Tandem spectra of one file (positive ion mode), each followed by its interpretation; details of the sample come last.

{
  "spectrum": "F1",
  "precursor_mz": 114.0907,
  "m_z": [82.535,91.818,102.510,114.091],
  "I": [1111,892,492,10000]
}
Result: Tentative composition C6H12NO+. A better scan would help confirm this. Elutes at 4.8 min.

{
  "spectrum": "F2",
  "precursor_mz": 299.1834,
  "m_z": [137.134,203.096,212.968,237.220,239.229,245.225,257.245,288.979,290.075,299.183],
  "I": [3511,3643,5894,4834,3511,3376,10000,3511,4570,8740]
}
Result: Tentative composition C14H28NaO5+. This ion alone may not settle the call. Much of the strong signal is not assigned to this ion. Elutes at 4.8 min.

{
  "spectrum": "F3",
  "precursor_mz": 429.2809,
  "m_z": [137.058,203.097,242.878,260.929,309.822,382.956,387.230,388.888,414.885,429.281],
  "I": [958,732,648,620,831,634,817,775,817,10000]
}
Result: Composition C21H42NaO7+; not identified further. This ion alone may not settle the call. Elutes at 5.1 min.

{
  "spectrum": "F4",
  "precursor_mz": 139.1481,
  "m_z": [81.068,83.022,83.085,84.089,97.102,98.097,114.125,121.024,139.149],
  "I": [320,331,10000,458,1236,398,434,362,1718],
  "ann": ["","","C6H11+ loss of C4H8","","C7H13+ loss of C3H6","","","","precursor"]
}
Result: Composition C10H19+; not identified further. A better scan would help confirm this. Elutes at 5.1 min.

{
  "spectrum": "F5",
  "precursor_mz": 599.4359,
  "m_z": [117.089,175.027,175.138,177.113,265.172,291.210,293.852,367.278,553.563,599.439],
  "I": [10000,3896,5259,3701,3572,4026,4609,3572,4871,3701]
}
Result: Composition C30H63O11+; not identified further. A better scan would help confirm this. Much of the strong signal is not assigned to this ion. Elutes at 5.2 min.

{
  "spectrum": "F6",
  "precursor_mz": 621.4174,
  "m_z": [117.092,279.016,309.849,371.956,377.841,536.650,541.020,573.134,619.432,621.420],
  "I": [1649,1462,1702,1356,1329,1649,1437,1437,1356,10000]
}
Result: Tentative composition C30H62NaO11+. This ion alone may not settle the call. Much of the strong signal is not assigned to this ion. Elutes at 5.2 min.

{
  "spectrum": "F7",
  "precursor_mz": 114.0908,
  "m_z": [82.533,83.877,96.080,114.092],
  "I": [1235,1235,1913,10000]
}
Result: Composition C6H12NO+; not identified further. A better scan would help confirm this. Elutes at 5.3 min.

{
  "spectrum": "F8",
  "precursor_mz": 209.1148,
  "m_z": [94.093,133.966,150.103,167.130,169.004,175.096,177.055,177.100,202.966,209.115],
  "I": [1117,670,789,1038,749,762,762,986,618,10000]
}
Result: Tentative composition C10H18NaO3+. This ion alone may not settle the call. Elutes at 5.3 min.

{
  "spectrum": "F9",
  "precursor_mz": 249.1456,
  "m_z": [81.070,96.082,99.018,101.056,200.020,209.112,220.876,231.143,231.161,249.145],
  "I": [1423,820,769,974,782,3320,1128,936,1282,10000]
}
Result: Composition C13H22NaO3+; not identified further. This ion alone may not settle the call. Elutes at 5.3 min.

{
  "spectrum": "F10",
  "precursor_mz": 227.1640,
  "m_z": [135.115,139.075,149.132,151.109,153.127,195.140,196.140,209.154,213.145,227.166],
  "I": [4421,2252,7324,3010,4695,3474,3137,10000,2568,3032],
  "ann": ["C10H15+ loss of C3H8O3","C8H11O2+ loss of C5H12O","C11H17+ loss of C2H6O3","","C10H17O+ loss of C3H6O2","","","C13H21O2+ loss of H2O","","precursor"]
}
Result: C13H23O3+; most likely C13H22O3 as [M+H]+. No structure assigned. A better scan would help confirm this. Elutes at 5.3 min.

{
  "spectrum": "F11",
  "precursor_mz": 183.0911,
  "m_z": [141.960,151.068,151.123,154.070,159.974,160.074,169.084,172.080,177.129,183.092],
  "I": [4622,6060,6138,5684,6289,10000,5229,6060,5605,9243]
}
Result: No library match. Formula: undetermined. Elutes at 5.4 min.

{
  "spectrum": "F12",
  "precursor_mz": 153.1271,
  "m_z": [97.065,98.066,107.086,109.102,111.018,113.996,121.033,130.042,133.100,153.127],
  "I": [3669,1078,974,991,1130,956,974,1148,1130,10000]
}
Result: Composition C10H17O+; not identified further. Possibly formed in the source. Elutes at 5.4 min.

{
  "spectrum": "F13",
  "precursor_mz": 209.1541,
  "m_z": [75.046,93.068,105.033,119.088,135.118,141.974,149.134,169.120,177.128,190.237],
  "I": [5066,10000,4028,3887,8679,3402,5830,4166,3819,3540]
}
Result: C13H21O2+; most likely C13H20O2 as [M+H]+. No structure assigned. Much of the strong signal is not assigned to this ion. Elutes at 5.4 min.

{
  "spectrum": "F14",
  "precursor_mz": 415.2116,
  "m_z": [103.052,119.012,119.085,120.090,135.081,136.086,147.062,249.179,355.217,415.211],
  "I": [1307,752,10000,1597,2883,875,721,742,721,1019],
  "ann": ["","","C9H11+","","C9H11O+","","","","","precursor"]
}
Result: C24H31O6+; most likely C24H30O6 as [M+H]+. No structure assigned. Elutes at 5.4 min.

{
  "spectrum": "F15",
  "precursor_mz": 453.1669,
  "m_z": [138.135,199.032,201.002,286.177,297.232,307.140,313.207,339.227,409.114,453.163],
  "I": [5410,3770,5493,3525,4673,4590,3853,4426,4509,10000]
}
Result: Tentative composition C24H30KO6+. This ion alone may not settle the call. Much of the strong signal is not assigned to this ion. Elutes at 5.4 min.

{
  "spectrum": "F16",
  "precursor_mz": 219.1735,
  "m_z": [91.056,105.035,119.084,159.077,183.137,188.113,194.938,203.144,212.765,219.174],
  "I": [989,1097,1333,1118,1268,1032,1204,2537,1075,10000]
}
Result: Tentative composition C15H23O+. A better scan would help confirm this. Elutes at 5.4 min.

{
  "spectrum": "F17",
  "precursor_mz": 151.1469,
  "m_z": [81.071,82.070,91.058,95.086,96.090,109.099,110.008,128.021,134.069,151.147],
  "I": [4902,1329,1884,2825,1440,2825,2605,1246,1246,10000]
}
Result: Composition C11H19+; not identified further. A better scan would help confirm this. Elutes at 5.5 min.

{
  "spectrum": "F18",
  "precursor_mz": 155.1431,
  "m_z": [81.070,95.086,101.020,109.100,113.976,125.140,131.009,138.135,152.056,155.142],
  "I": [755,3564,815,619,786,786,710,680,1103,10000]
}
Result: C10H19O+; most likely C10H18O as [M+H]+. No structure assigned. Elutes at 5.5 min.

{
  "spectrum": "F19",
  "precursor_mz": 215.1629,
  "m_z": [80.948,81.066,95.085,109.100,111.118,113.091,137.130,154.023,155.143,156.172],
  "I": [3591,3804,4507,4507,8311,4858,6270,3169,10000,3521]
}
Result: Tentative composition C12H23O3+. A better scan would help confirm this. Much of the strong signal is not assigned to this ion. Elutes at 5.5 min.

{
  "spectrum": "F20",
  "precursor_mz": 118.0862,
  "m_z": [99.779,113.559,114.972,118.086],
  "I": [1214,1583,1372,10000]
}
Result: Tentative composition C5H12NO2+. A better scan would help confirm this. Elutes at 5.5 min.

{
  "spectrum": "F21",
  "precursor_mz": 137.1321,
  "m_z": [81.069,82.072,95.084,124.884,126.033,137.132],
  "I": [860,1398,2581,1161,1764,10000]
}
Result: Tentative composition C10H17+. Elutes at 5.5 min.

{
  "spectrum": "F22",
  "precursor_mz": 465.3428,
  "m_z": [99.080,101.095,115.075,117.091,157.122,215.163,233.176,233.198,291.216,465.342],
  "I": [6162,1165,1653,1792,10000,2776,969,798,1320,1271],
  "ann": ["C6H11O+","C6H13O+","C6H11O2+","C6H13O2+","C9H17O2+","C12H23O3+","C12H25O4+","","C15H31O5+","precursor"]
}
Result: C24H49O8+; most likely C24H48O8 as [M+H]+. No structure assigned. Elutes at 5.5 min.
Ranked candidates for C24H48O8 [M+H]+: C=CCOCC(C)OCC(C)OCC(C)OCC(C)OCC(C)OCC(C)OCC(C)O (in silico) (0.16); CCC(C)(C)C(=O)OCC(C)OCC(C)OCC(C)OCC(C)OCC(C)OCC(C)O (0.03); not listed (0.81)

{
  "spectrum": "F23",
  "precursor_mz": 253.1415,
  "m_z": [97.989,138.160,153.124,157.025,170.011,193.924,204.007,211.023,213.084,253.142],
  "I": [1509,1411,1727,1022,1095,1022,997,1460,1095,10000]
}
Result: Tentative composition C12H22NaO4+. This ion alone may not settle the call. Elutes at 5.7 min.

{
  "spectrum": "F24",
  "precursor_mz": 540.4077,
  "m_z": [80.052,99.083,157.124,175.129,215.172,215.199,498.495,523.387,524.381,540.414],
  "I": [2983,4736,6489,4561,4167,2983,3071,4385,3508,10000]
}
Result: Composition C27H58NO9+; not identified further. A better scan would help confirm this. Much of the strong signal is not assigned to this ion. Elutes at 5.8 min.

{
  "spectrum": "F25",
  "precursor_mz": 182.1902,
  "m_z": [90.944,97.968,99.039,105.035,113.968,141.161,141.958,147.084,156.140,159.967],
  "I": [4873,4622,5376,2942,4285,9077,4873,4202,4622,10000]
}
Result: Tentative composition C12H24N+. This ion alone may not settle the call. Much of the strong signal is not assigned to this ion. Elutes at 5.9 min.

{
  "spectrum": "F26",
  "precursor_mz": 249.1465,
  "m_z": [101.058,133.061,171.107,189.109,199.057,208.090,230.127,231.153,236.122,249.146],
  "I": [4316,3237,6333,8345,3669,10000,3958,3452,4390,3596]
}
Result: Composition C13H22NaO3+; not identified further. This ion alone may not settle the call. Much of the strong signal is not assigned to this ion. Elutes at 5.9 min.

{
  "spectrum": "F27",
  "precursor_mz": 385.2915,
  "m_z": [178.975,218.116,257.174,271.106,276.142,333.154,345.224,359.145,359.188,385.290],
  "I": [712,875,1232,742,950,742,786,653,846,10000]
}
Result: Composition C20H42NaO5+; not identified further. This ion alone may not settle the call. Elutes at 6.0 min.

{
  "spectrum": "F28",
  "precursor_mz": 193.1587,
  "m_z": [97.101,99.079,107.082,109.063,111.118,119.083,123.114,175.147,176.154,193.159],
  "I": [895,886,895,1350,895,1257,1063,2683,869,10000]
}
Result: Composition C13H21O+; not identified further. Elutes at 6.0 min.

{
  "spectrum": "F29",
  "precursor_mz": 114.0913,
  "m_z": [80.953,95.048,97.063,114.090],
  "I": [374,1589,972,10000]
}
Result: Composition C6H12NO+; not identified further. Elutes at 6.0 min.

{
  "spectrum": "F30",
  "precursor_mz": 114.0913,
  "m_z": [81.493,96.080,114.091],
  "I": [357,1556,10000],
  "ann": ["","C6H10N+ loss of H2O","precursor"]
}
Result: C6H12NO+; most likely C6H11NO as [M+H]+. No structure assigned. A better scan would help confirm this. Elutes at 6.1 min.
Ranked candidates for C6H11NO [M+H]+: Caprolactam, OC1=NCCCCC1 (0.15); 2-Acetylpyrrolidine, CC(=O)C1CCCN1 (0.05); 1-Methyl-4-piperidone, CN1CCC(=O)CC1 (0.03); not listed (0.77)

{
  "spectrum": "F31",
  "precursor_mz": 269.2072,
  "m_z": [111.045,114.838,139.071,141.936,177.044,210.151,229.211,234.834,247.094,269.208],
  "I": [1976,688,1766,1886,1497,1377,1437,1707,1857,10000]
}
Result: Composition C14H30NaO3+; not identified further. This ion alone may not settle the call. Elutes at 6.1 min.

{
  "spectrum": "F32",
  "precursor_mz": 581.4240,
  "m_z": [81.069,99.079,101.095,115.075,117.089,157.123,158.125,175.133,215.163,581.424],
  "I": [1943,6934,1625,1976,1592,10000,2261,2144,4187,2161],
  "ann": ["C6H9+","C6H11O+","C6H13O+","C6H11O2+","","C9H17O2+","","C9H19O3+","C12H23O3+","precursor"]
}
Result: C30H61O10+; most likely C30H60O10 as [M+H]+. No structure assigned. Elutes at 6.2 min.
Ranked candidates: C=CCOCC(C)OCC(C)OCC(C)OCC(C)OCC(C)OCC(C)OCC(C)OCC(C)OCC(C)O as [M+H]+ (in silico) (0.13); C=CCOC(C)COC(C)COC(C)COC(C)COC(C)COC(C)COC(C)COC(C)COC(C)CO as [M+H]+ (in silico) (0.04); PPG (10), CC(O)COC(C)COC(C)COC(C)COC(C)COC(C)COC(C)COC(C)COC(C)COC(C)CO as [M+H-H2O]+ (0.03); not listed (0.80)

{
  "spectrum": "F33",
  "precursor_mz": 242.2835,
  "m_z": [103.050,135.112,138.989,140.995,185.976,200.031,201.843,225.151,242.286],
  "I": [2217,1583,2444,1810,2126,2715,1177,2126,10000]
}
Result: Tentative composition C16H36N+. Elutes at 6.2 min.

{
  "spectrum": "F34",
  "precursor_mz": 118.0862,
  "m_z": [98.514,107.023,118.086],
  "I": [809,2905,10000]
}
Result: Tentative composition C5H12NO2+. A better scan would help confirm this. Elutes at 6.3 min.

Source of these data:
Source given for the study: Homo sapiens
Instrument: maXis
Sample metadata: method: UPLC-Q-TOF maXis positive mode; material: personal beauty product
Study: Personal Beauty products used during T0 and T7-T9
